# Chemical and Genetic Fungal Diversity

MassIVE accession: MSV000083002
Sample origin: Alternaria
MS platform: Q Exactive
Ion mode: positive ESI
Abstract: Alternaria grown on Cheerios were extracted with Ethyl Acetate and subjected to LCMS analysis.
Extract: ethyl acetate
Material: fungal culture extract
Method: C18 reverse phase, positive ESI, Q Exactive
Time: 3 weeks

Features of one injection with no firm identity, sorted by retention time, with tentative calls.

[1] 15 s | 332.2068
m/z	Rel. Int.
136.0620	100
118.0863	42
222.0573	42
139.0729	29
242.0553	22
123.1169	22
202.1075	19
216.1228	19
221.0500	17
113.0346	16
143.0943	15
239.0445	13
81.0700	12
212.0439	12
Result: Ion formula probably C16H30NO6+. This scan alone may not settle the call. Some main peaks are unassigned, so the spectrum may be mixed.

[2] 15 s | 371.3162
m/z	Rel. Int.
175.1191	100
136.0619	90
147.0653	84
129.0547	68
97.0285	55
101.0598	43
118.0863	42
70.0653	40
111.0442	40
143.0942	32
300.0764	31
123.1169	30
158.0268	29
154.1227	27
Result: Small ions: 154.1227 C9H16NO+, 147.0653 C6H11O4+, 136.0619 C5H6N5+, 129.0547 C6H9O3+, 123.1169 C9H15+, 118.0863 C5H12NO2+, 111.0442 C6H7O2+, 101.0598 C5H9O2+, 97.0285 C5H5O2+, 70.0653 C4H8N+. No formula scored well. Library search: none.

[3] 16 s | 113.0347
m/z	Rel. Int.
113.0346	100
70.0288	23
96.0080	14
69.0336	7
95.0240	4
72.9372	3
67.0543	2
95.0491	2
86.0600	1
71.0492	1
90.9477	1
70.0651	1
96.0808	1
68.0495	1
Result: [M+H]+ of C4H4N2O2, probably Uracil, O=c1cc[nH]c(=O)[nH]1. Class: Diazines.
Peak formulas, by exact mass: 70.0288 C3H4NO+ (HNCO lost); 95.0240 C4H3N2O+ (H2O lost); 96.0080 C4H2NO2+ (NH3 lost); 113.0346 C4H5N2O2+ precursor
Candidates for C4H4N2O2 [M+H]+, with the chance of each: Uracil, O=c1cc[nH]c(=O)[nH]1: 0.78; not listed: 0.22

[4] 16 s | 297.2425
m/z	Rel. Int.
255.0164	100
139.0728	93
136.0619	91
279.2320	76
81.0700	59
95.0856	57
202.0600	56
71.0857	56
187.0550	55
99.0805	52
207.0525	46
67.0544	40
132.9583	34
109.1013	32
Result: Composition C18H33O3+; not identified further.

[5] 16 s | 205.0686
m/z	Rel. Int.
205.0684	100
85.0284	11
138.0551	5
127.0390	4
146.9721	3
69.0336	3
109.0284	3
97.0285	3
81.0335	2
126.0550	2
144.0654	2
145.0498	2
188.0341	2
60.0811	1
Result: [M+Na]+ of C6H14O6; probably Mannitol, OCC(O)C(O)C(O)C(O)CO or a near isomer. This scan alone may not settle the call.
Peak formulas, by exact mass: 69.0336 C4H5O+ (C2H9NaO5 lost); 81.0335 C5H5O+ (CH9NaO5 lost); 85.0284 C4H5O2+ (C2H9NaO4 lost); 97.0285 C5H5O2+ (CH9NaO4 lost); 109.0284 C6H5O2+ (H9NaO4 lost); 127.0390 C6H7O3+ (H7NaO3 lost); 145.0498 C6H9O4+ (H5NaO2 lost); 205.0684 C6H14NaO6+ precursor
Candidates for C6H14O6 [M+Na]+, with the chance of each: Mannitol, OCC(O)C(O)C(O)C(O)CO: 0.83; not listed: 0.17

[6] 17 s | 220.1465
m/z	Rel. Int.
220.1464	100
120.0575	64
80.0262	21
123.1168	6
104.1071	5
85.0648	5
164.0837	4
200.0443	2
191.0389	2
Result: Likely formula C11H22ClNO ([M+H]+, ion C11H23ClNO+). Class: Piperidines.
Peak formulas, by exact mass: 80.0262 C2H7ClN+ (C9H16O lost); 85.0648 C5H9O+ (C6H14ClN lost); 104.1071 C5H14NO+ (C6H9Cl lost); 120.0575 C5H11ClN+ (C6H12O lost); 123.1168 C9H15+ (C2H8ClNO lost); 164.0837 C7H15ClNO+ (C4H8 lost); 220.1464 C11H23ClNO+ precursor
Candidates for C11H22ClNO [M+H]+, with the chance of each: CC1(C)CC(O)CC(C)(C)N1CCCl (in silico): 0.18; not listed: 0.82

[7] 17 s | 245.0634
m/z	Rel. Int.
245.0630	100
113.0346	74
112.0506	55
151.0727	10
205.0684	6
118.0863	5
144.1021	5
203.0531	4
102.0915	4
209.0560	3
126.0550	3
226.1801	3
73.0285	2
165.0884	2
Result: Small ions: 113.0346 C4H5N2O2+, 112.0506 C4H6N3O+. No formula scored well. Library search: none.

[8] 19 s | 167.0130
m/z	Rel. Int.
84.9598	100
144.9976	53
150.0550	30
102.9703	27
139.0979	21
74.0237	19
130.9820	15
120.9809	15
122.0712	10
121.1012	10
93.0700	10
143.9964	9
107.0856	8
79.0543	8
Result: Likely inorganic or metal-containing ion. This scan alone may not settle the call.

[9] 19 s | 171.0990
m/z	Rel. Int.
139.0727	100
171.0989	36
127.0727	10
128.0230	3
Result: [M+H]+ of C5H10N6O, probably 2-N-(methoxymethyl)-1,3,5-triazine-2,4,6-triamine, COCNc1nc(N)nc(N)n1. Class: Triazines.
Candidates for C5H10N6O [M+H]+, with the chance of each: 2-N-(methoxymethyl)-1,3,5-triazine-2,4,6-triamine, COCNc1nc(N)nc(N)n1: 0.73; not listed: 0.27

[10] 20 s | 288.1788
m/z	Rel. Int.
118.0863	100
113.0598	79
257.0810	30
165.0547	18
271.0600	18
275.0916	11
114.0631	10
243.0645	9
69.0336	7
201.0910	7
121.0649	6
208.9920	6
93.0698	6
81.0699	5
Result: Small ions: 118.0863 C5H12NO2+, 113.0598 C6H9O2+, 93.0698 C7H9+, 81.0699 C6H9+, 69.0336 C4H5O+. No formula scored well. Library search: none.

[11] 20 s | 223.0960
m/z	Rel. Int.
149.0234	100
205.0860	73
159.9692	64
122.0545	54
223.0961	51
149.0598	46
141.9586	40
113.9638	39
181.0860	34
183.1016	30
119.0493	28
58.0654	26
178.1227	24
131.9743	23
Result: Likely formula C12H14O4 ([M+H]+, ion C12H15O4+). This scan alone may not settle the call.
Peak formulas, by exact mass: 119.0493 C8H7O+ (C4H8O3 lost); 149.0234 C8H5O3+ (C4H10O lost); 149.0598 C9H9O2+ (C3H6O2 lost); 181.0860 C10H13O3+ (C2H2O lost); 205.0860 C12H13O3+ (H2O lost); 223.0961 C12H15O4+ precursor

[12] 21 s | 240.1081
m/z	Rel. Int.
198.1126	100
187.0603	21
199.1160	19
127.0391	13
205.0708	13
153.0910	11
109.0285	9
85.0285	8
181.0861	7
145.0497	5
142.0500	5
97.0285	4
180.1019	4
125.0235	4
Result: Likely formula C8H14O7 ([M+NH4]+, ion C8H18NO7+). Some main peaks are unassigned, so the spectrum may be mixed.

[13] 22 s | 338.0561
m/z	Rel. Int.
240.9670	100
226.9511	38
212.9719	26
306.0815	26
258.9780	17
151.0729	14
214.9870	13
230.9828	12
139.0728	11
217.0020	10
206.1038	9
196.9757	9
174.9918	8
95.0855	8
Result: Likely inorganic or metal-containing ion.

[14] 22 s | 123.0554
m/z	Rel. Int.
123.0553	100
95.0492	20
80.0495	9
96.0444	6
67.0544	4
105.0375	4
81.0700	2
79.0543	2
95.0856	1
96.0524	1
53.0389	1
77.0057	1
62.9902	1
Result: Composition C6H7N2O+; not identified further.

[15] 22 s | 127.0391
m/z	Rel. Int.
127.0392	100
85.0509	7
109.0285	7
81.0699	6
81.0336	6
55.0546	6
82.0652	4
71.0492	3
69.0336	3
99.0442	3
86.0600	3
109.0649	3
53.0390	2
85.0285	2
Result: Composition C6H7O3+; not identified further.
Peak formulas, by exact mass: 53.0390 C4H5+ (C2H2O3 lost); 55.0546 C4H7+ (C2O3 lost); 69.0336 C4H5O+ (C2H2O2 lost); 71.0492 C4H7O+ (C2O2 lost); 81.0336 C5H5O+ (CH2O2 lost); 85.0285 C4H5O2+ (C2H2O lost); 99.0442 C5H7O2+ (CO lost); 109.0285 C6H5O2+ (H2O lost); 127.0392 C6H7O3+ precursor

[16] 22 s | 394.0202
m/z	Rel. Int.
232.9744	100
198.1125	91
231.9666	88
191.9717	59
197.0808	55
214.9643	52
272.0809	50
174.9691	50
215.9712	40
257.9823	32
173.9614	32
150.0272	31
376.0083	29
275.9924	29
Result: Likely inorganic or metal-containing ion.

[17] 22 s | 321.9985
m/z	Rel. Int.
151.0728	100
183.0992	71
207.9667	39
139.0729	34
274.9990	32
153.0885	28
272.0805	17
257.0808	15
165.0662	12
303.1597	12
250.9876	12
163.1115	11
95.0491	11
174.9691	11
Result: Small ions: 95.0491 C6H7O+. No formula scored well. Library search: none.

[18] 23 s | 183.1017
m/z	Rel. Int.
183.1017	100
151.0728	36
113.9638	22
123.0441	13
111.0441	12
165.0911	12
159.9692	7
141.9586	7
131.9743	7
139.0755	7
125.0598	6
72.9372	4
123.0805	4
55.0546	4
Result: Likely formula C10H14O3 ([M+H]+, ion C10H15O3+).

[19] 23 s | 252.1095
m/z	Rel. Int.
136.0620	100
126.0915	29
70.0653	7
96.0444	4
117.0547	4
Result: Tentatively Deoxyadenosine, Nc1ncnc2c1ncn2C1CC(O)C(CO)O1 (C10H13N5O3, [M+H]+).
Peak formulas, by exact mass: 70.0653 C4H8N+ (C6H6N4O3 lost); 96.0444 C5H6NO+ (C5H8N4O2 lost); 126.0915 C7H12NO+ (C3H2N4O2 lost); 136.0620 C5H6N5+ (C5H8O3 lost)
Candidates for C10H13N5O3 [M+H]+, with the chance of each: Deoxyadenosine, Nc1ncnc2c1ncn2C1CC(O)C(CO)O1: 0.53; 5'-deoxyadenosine, CC1OC(n2cnc3c(N)ncnc32)C(O)C1O: 0.05; not listed: 0.42

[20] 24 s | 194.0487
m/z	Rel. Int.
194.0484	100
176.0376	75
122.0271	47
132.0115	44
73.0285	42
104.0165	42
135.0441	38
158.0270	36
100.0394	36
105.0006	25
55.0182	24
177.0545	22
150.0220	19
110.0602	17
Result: Ion formula probably C6H12NO4S+.
Peak formulas, by exact mass: 55.0182 C3H3O+ (C3H9NO3S lost); 73.0285 C3H5O2+ (C3H7NO2S lost); 100.0394 C4H6NO2+ (C2H6O2S lost); 104.0165 C3H6NOS+ (C3H6O3 lost); 105.0006 C3H5O2S+ (C3H7NO2 lost); 110.0602 C6H8NO+ (H4O3S lost); 122.0271 C3H8NO2S+ (C3H4O2 lost); 132.0115 C4H6NO2S+ (C2H6O2 lost); 150.0220 C4H8NO3S+ (C2H4O lost); 158.0270 C6H8NO2S+ (2 H2O lost); 176.0376 C6H10NO3S+ (H2O lost); 194.0484 C6H12NO4S+ precursor

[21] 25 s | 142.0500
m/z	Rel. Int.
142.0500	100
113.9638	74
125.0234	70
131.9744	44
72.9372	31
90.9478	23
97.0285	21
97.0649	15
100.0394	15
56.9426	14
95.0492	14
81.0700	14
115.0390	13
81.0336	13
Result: Composition C6H8NO3+; not identified further. This scan alone may not settle the call.

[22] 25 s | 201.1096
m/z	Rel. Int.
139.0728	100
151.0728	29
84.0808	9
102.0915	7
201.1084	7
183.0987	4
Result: Likely formula C6H12N6O2 ([M+H]+, ion C6H13N6O2+).
Peak formulas, by exact mass: 183.0987 C6H11N6O+ (H2O lost); 201.1084 C6H13N6O2+ precursor
Candidates for C6H12N6O2 [M+H]+, with the chance of each: COCNc1nc(N)nc(NCO)n1: 0.24; not listed: 0.76

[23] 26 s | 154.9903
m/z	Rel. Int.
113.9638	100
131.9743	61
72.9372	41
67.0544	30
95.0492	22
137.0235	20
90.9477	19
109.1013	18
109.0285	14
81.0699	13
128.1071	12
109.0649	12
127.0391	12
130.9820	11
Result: Probably not a sample metabolite as such: iron adduct ion, FeC4H7N2O+.

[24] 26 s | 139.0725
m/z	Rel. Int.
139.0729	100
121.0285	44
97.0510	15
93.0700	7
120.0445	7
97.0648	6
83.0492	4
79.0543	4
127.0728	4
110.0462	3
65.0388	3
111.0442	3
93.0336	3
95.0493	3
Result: Composition C4H7N6+; not identified further. This scan alone may not settle the call.

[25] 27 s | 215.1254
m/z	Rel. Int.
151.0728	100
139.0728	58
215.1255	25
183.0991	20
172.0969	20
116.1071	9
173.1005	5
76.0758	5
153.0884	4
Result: Tentatively 2-N,4-N-bis(methoxymethyl)-1,3,5-triazine-2,4,6-triamine, COCNc1nc(N)nc(NCOC)n1 (C7H14N6O2, [M+H]+).
Peak formulas, by exact mass: 76.0758 C3H10NO+ (C4H5N5O lost); 183.0991 C6H11N6O+ (CH4O lost); 215.1255 C7H15N6O2+ precursor
Candidates for C7H14N6O2 [M+H]+, with the chance of each: 2-N,4-N-bis(methoxymethyl)-1,3,5-triazine-2,4,6-triamine, COCNc1nc(N)nc(NCOC)n1: 0.67; 2-N,2-N-bis(methoxymethyl)-1,3,5-triazine-2,4,6-triamine, COCN(COC)c1nc(N)nc(N)n1: 0.10; not listed: 0.23

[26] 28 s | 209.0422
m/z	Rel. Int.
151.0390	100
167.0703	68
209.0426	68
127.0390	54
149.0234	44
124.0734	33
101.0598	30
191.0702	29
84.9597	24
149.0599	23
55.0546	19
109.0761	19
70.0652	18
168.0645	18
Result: Small ions: 127.0390 C6H7O3+, 101.0598 C5H9O2+, 55.0546 C4H7+. No formula scored well. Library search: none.

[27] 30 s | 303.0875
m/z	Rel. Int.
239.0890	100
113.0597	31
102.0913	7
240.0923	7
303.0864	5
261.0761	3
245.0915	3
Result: Ion formula probably C16H15O6+. This scan alone may not settle the call.

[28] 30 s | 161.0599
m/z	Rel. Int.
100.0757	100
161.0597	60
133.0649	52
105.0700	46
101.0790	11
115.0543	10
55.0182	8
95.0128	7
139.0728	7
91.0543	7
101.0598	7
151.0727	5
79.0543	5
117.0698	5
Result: Ion formula probably C10H9O2+. May be an in-source fragment.

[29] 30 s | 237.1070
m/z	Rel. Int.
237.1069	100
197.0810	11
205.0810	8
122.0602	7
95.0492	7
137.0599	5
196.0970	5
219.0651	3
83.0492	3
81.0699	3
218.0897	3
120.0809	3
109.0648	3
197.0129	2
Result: Losses from the precursor: CH4O to 205.0810. Small ions: 122.0602 C7H8NO+, 120.0809 C8H10N+, 109.0648 C7H9O+, 95.0492 C6H7O+, 83.0492 C5H7O+, 81.0699 C6H9+. No formula scored well. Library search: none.
